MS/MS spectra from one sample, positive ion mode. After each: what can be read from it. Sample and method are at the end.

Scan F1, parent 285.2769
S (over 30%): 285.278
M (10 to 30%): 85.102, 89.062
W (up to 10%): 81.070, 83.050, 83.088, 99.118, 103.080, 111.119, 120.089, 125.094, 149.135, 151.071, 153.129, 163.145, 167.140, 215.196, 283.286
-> Composition C18H37O2+; not identified further. A better scan would help confirm this. Eluted at 8.0 min.

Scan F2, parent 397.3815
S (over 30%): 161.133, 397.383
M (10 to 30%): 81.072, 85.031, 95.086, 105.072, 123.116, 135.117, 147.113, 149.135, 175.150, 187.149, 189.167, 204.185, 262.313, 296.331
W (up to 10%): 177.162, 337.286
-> Composition C29H49+; not identified further. A better scan would help confirm this. Eluted at 8.2 min.

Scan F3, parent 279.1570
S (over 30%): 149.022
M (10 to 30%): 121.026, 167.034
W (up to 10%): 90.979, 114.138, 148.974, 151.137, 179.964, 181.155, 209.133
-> Ion formula probably C14H24NaO4+. Eluted at 8.2 min.

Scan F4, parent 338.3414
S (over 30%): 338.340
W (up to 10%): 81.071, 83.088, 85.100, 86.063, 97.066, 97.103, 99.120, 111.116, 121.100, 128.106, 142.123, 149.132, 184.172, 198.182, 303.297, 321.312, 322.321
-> Likely formula C22H43NO ([M+H]+, ion C22H44NO+). Eluted at 8.2 min.

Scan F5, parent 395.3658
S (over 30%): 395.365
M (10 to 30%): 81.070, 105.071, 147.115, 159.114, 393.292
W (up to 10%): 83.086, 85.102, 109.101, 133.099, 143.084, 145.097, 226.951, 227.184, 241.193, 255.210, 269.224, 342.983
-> Ion formula probably C29H47+. A better scan would help confirm this. Eluted at 8.3 min.

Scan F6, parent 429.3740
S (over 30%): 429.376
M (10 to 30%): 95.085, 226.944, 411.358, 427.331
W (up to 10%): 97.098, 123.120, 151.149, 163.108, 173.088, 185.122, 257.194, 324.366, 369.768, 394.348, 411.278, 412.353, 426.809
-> Small ions: 151.149 C11H19+. Eluted at 8.4 min.

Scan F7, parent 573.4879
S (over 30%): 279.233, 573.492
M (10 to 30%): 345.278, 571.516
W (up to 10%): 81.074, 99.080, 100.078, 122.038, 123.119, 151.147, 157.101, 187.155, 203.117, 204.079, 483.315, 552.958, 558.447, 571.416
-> Small ions: 157.101 C12H13+, 151.147 C11H19+. Eluted at 8.5 min.

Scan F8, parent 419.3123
S (over 30%): 85.101 [C6H13+], 127.147 [C9H19+], 149.022 [C8H5O3+]
M (10 to 30%): 167.032 [C8H7O4+], 275.169, 321.147
W (up to 10%): 152.078, 155.011, 173.021, 190.907, 203.039, 292.893, 293.090, 295.171, 302.822, 315.182, 378.199, 417.377
-> Likely formula C26H42O4 ([M+H]+, ion C26H43O4+). A better scan would help confirm this. Eluted at 8.5 min.
Candidates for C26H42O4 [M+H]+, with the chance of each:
  Diisononyl phthalate, CC(C)CCCCCCOC(=O)c1ccccc1C(=O)OCCCCCCC(C)C 8%
  bis(4,5,5-trimethylhexyl) benzene-1,2-dicarboxylate, CC(CCCOC(=O)c1ccccc1C(=O)OCCCC(C)C(C)(C)C)C(C)(C)C 4%
  Octyl decyl phthalate, CCCCCCCCCCOC(=O)c1ccccc1C(=O)OCCCCCCCC 3%
  bis(4,5-dimethylheptyl) benzene-1,2-dicarboxylate, CCC(C)C(C)CCCOC(=O)c1ccccc1C(=O)OCCCC(C)C(C)CC 3%
  not listed 82%

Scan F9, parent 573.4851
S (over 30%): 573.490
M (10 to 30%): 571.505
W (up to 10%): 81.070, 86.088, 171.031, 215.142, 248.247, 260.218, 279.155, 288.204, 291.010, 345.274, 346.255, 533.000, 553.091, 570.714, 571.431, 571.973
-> Small ions: 81.070 C6H9+. Eluted at 8.5 min.

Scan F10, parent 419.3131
S (over 30%): 127.147 [C9H19+], 149.022 [C8H5O3+]
M (10 to 30%): 150.023, 155.008, 221.048
W (up to 10%): 82.948, 85.099, 140.069, 146.980, 148.979, 165.085, 201.087, 213.126 [C15H17O+], 239.921, 243.815, 276.160, 310.104, 383.782
-> Likely formula C26H42O4 ([M+H]+, ion C26H43O4+). Class: Benzene and substituted derivatives. A better scan would help confirm this. Eluted at 8.6 min.
Candidates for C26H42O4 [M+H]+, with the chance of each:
  Diisononyl phthalate, CC(C)CCCCCCOC(=O)c1ccccc1C(=O)OCCCCCCC(C)C 9%
  bis(4,5,5-trimethylhexyl) benzene-1,2-dicarboxylate, CC(CCCOC(=O)c1ccccc1C(=O)OCCCC(C)C(C)(C)C)C(C)(C)C 4%
  Octyl decyl phthalate, CCCCCCCCCCOC(=O)c1ccccc1C(=O)OCCCCCCCC 4%
  bis(4,5-dimethylheptyl) benzene-1,2-dicarboxylate, CCC(C)C(C)CCCOC(=O)c1ccccc1C(=O)OCCCC(C)C(C)CC 3%
  Dinonyl phthalate, CCCCCCCCCOC(=O)c1ccccc1C(=O)OCCCCCCCCC 3%
  not listed 77%

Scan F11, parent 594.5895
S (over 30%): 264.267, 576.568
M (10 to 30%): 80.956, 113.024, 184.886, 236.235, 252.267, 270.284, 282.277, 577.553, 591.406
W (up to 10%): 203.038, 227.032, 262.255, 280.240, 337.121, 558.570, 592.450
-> Small ions: 113.024 C5H5O3+. Eluted at 8.6 min.

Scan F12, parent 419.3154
S (over 30%): 127.147 [C9H19+], 149.023 [C8H5O3+]
M (10 to 30%): 85.102, 150.026, 155.010, 383.785
W (up to 10%): 97.099, 110.072, 118.054, 140.031, 148.935, 155.082, 187.048, 275.169, 284.808, 293.174 [C17H25O4+], 370.176, 374.782
-> Likely formula C26H42O4 ([M+H]+, ion C26H43O4+). A better scan would help confirm this. Eluted at 8.6 min.
Candidates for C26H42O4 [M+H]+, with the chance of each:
  Diisononyl phthalate, CC(C)CCCCCCOC(=O)c1ccccc1C(=O)OCCCCCCC(C)C 9%
  bis(4,5,5-trimethylhexyl) benzene-1,2-dicarboxylate, CC(CCCOC(=O)c1ccccc1C(=O)OCCCC(C)C(C)(C)C)C(C)(C)C 4%
  Octyl decyl phthalate, CCCCCCCCCCOC(=O)c1ccccc1C(=O)OCCCCCCCC 4%
  bis(4,5-dimethylheptyl) benzene-1,2-dicarboxylate, CCC(C)C(C)CCCOC(=O)c1ccccc1C(=O)OCCCC(C)C(C)CC 3%
  Dinonyl phthalate, CCCCCCCCCOC(=O)c1ccccc1C(=O)OCCCCCCCCC 3%
  not listed 77%

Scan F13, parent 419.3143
S (over 30%): 127.146, 149.024 [C8H5O3+]
M (10 to 30%): 321.140, 384.286
W (up to 10%): 82.947, 85.103, 128.151, 132.994, 146.977, 148.998, 163.151, 167.034 [C8H7O4+], 216.918, 241.047, 246.066, 276.170, 296.259, 417.352
-> Likely formula C26H42O4 ([M+H]+, ion C26H43O4+). Eluted at 8.6 min.
Candidates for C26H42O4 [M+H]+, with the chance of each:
  Diisononyl phthalate, CC(C)CCCCCCOC(=O)c1ccccc1C(=O)OCCCCCCC(C)C 21%
  Octyl decyl phthalate, CCCCCCCCCCOC(=O)c1ccccc1C(=O)OCCCCCCCC 4%
  bis(4,5-dimethylheptyl) benzene-1,2-dicarboxylate, CCC(C)C(C)CCCOC(=O)c1ccccc1C(=O)OCCCC(C)C(C)CC 3%
  not listed 72%

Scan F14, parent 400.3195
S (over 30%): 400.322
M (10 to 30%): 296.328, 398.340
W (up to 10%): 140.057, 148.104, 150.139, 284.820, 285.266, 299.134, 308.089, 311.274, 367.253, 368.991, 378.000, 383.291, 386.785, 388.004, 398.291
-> Precursor loses NH3 to 383.291. Eluted at 8.7 min.

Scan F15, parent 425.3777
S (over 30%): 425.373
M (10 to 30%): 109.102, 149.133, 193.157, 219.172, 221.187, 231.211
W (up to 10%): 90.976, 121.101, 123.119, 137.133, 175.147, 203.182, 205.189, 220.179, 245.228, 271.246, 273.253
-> Composition C30H49O+; not identified further. A better scan would help confirm this. Eluted at 8.7 min.

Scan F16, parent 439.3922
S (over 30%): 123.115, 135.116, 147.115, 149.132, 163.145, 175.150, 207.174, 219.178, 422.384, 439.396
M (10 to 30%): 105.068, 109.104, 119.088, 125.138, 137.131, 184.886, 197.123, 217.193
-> Ion formula probably C31H51O+. Some main peaks are unassigned, so the spectrum may be mixed. Eluted at 8.7 min.

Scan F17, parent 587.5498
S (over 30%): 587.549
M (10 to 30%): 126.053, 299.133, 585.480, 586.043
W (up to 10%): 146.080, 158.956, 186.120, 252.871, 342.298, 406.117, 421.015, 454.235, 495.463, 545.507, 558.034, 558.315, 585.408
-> Ion formula probably C36H72N2NaO2+. This ion alone may not settle the call. Eluted at 8.7 min.

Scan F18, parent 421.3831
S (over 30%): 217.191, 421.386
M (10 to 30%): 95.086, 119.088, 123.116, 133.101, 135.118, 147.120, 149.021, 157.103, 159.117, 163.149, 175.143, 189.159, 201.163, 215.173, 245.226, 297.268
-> Small ions: 163.149 C12H19+, 159.117 C12H15+, 133.101 C10H13+, 123.116 C9H15+, 95.086 C7H11+. Eluted at 8.8 min.

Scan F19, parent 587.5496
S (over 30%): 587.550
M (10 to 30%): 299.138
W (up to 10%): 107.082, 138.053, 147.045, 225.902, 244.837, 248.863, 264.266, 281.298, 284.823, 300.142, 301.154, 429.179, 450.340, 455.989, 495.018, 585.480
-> Ion formula probably C36H72N2NaO2+. This ion alone may not settle the call. Eluted at 8.8 min.

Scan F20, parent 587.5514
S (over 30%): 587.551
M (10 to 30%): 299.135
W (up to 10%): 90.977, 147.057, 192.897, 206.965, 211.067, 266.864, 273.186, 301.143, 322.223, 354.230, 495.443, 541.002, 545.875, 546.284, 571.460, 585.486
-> Ion formula probably C36H72N2NaO2+. This ion alone may not settle the call. Eluted at 8.8 min.

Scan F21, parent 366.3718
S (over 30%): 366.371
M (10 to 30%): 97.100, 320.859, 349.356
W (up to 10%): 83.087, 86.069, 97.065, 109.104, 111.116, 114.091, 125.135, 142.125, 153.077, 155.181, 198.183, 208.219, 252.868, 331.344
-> Ion formula probably C24H48NO+. A better scan would help confirm this. Eluted at 8.8 min.

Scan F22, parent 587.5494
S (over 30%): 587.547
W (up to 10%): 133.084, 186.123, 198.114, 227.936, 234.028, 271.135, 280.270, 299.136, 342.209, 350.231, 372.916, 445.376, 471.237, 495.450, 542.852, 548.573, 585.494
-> Ion formula probably C36H72N2NaO2+. This ion alone may not settle the call. Eluted at 8.8 min.

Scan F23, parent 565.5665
S (over 30%): 282.279 [C18H36NO+], 310.308 [C20H40NO+], 565.569 [C36H73N2O2+ precursor]
M (10 to 30%): 281.292 [C18H37N2+], 283.280, 309.321, 310.273 [C19H36NO2+], 311.311
W (up to 10%): 90.977, 234.094, 264.275, 294.022, 299.306 [C18H39N2O+], 327.346, 352.803, 547.520, 563.379, 563.427
-> Ion formula probably C36H73N2O2+. Eluted at 8.8 min.
Candidates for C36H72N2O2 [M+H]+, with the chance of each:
  N-[2-(hexadecanoylamino)ethyl]octadecanamide, CCCCCCCCCCCCCCCCCC(=O)NCCNC(=O)CCCCCCCCCCCCCCC 32%
  N-[4-(hexadecanoylamino)butyl]hexadecanamide, CCCCCCCCCCCCCCCC(=O)NCCCCNC(=O)CCCCCCCCCCCCCCC 8%
  not listed 60%

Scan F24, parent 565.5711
S (over 30%): 282.277 [C18H36NO+], 310.308 [C20H40NO+], 565.568 [C36H73N2O2+ precursor]
M (10 to 30%): 299.306 [C18H39N2O+], 309.328 [C20H41N2+]
W (up to 10%): 85.106, 90.978, 149.134, 281.293 [C18H37N2+], 283.280, 294.278, 298.282, 300.293, 301.309, 311.318, 327.336 [C20H43N2O+], 562.478, 563.391
-> [M+H]+ of C36H72N2O2; probably N-[2-(hexadecanoylamino)ethyl]octadecanamide, CCCCCCCCCCCCCCCCCC(=O)NCCNC(=O)CCCCCCCCCCCCCCC or a near isomer. A better scan would help confirm this. Eluted at 8.9 min.
Candidates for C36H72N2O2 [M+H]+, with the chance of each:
  N-[2-(hexadecanoylamino)ethyl]octadecanamide, CCCCCCCCCCCCCCCCCC(=O)NCCNC(=O)CCCCCCCCCCCCCCC 72%
  not listed 28%

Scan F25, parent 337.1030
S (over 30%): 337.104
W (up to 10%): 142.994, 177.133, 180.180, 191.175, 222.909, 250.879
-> Ion formula probably C18H18NaO5+. A better scan would help confirm this. Eluted at 8.9 min.

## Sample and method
Organism: Homo sapiens
Acquired on: impact
Preparation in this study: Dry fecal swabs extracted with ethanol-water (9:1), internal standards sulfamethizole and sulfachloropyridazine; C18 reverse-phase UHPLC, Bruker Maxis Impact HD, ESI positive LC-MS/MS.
Time: day 18
Material: feces
Extract: ethanol-water (9:1)
Method: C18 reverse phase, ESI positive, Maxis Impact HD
Clinical group: healthy
Project: Malawi Legume Study
Keywords: Stool, metabolomics
